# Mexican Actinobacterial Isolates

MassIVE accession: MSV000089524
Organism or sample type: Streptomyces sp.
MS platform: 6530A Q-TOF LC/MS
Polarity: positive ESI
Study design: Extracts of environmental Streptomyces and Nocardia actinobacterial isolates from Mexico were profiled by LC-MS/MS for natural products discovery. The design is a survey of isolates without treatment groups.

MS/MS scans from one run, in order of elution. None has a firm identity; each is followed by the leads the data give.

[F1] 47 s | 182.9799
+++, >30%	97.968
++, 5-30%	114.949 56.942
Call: Reads as inorganic or metal-containing ion. A better scan would help confirm this.

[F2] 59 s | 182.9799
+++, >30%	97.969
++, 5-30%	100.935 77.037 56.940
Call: Reads as inorganic or metal-containing ion.

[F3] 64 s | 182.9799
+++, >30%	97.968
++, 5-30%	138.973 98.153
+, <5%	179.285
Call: Reads as inorganic or metal-containing ion. A better scan would help confirm this.

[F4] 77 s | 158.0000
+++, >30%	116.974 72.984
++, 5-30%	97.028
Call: Ion formula C6H5ClNO2+; adduct and structure open.
Peaks: 116.974: C4H2ClO2+ | 97.028: C5H5O2+ | 72.984: C3H2Cl+

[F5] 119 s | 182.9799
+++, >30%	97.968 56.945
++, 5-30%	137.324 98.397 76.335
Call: Reads as inorganic or metal-containing ion.

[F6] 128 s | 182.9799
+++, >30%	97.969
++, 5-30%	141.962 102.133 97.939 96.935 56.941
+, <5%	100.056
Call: Reads as inorganic or metal-containing ion.

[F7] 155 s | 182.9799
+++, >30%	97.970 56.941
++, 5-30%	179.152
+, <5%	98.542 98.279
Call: Reads as inorganic or metal-containing ion. A better scan would help confirm this.

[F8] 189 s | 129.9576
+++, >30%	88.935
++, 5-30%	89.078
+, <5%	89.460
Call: Reads as inorganic or metal-containing ion. A better scan would help confirm this.

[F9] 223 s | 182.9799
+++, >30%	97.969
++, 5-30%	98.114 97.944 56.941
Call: Reads as inorganic or metal-containing ion. A better scan would help confirm this.

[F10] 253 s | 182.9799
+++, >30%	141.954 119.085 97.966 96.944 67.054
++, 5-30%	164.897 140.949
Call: Reads as inorganic or metal-containing ion. A better scan would help confirm this.

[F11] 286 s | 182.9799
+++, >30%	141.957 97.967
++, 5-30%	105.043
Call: Reads as inorganic or metal-containing ion. A better scan would help confirm this.

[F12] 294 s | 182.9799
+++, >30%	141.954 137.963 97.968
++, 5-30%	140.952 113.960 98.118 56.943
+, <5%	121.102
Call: Reads as inorganic or metal-containing ion. A better scan would help confirm this.

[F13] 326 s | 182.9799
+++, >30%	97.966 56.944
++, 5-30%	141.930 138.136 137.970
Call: Reads as inorganic or metal-containing ion. A better scan would help confirm this.

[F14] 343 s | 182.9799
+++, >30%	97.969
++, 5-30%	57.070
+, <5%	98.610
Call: Reads as inorganic or metal-containing ion.

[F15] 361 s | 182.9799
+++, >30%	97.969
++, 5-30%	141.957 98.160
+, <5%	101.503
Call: Reads as inorganic or metal-containing ion. A better scan would help confirm this.

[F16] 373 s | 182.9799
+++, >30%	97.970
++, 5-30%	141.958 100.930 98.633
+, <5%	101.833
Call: Reads as inorganic or metal-containing ion. A better scan would help confirm this.

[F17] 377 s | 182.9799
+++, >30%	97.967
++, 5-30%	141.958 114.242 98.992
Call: Reads as inorganic or metal-containing ion. A better scan would help confirm this.

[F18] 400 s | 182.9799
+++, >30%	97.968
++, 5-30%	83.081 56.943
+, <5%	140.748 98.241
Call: Reads as inorganic or metal-containing ion. A better scan would help confirm this.

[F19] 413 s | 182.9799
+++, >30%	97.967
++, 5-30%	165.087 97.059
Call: Reads as inorganic or metal-containing ion. A better scan would help confirm this.
